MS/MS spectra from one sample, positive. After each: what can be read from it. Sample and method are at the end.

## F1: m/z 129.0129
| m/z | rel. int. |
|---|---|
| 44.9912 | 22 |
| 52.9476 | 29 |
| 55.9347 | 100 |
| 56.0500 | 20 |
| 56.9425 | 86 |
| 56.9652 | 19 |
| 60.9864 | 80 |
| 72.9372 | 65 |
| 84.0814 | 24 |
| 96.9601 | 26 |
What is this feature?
Likely inorganic or metal-containing ion. RT = 133 s

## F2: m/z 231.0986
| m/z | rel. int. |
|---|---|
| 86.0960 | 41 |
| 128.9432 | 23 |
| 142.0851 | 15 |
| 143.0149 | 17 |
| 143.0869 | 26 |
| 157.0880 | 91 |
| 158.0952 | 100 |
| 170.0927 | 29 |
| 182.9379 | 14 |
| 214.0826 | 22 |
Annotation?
By mass alone: 86.0960 C5H12N+. Often a marker: 86.0960 (leucine or isoleucine immonium); isomers are possible. No confident formula. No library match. RT = 130 s

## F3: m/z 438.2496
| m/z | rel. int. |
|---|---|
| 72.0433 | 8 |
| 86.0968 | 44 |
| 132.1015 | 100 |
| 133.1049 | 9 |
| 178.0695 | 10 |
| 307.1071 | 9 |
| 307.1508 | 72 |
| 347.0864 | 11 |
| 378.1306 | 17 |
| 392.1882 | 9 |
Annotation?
Tentative composition C23H36NO7+. RT = 123 s.
Peaks: 178.0695: C6H12NO5+; 132.1015: C6H14NO2+; 86.0968: C5H12N+; 72.0433: C3H6NO+

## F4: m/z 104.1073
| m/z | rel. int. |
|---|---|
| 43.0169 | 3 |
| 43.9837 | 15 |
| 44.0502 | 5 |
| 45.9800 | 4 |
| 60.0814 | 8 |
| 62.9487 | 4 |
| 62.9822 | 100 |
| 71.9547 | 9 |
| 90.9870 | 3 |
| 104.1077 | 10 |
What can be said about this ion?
Tentative composition C5H14NO+. This spectrum alone may not be enough to confirm it. Much of the strong signal is not assigned to this ion. RT = 141 s

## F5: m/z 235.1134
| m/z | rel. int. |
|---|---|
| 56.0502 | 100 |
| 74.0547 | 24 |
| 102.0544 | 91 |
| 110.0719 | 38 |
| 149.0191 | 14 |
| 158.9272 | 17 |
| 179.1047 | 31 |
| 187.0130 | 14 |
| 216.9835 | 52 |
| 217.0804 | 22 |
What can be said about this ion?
By mass alone: 56.0502 C3H6N+. No confident formula. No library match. RT = 127 s

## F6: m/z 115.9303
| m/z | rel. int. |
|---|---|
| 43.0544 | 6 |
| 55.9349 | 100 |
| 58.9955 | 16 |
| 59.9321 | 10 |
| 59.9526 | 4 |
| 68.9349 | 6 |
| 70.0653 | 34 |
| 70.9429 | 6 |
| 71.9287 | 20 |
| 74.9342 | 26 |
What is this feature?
Likely inorganic or metal-containing ion. RT = 140 s

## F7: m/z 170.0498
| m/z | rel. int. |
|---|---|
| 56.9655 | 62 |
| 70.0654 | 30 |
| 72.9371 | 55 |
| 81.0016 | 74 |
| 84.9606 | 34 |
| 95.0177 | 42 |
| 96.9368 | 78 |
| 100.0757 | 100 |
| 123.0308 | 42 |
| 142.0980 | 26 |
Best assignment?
Mass differences fit C2H5NO2 to 95.0177. No confident formula. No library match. RT = 125 s

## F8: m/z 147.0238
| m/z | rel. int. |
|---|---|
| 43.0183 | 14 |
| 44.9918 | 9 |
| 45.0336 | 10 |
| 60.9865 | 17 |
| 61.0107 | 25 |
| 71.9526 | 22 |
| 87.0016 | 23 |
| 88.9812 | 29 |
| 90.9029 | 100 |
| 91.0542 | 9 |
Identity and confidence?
Mass differences fit C2H4O2 to 87.0016. By mass alone: 45.0336 C2H5O+, 43.0183 C2H3O+. No confident formula. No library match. RT = 136 s

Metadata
Organism or sample type: Homo sapiens
Acquired on: 6545 Q-TOF LC/MS
Study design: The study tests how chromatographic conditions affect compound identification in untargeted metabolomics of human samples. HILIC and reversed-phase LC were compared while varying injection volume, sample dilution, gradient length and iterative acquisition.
Dose: 5 uL injection
Method: reversed-phase LC
Data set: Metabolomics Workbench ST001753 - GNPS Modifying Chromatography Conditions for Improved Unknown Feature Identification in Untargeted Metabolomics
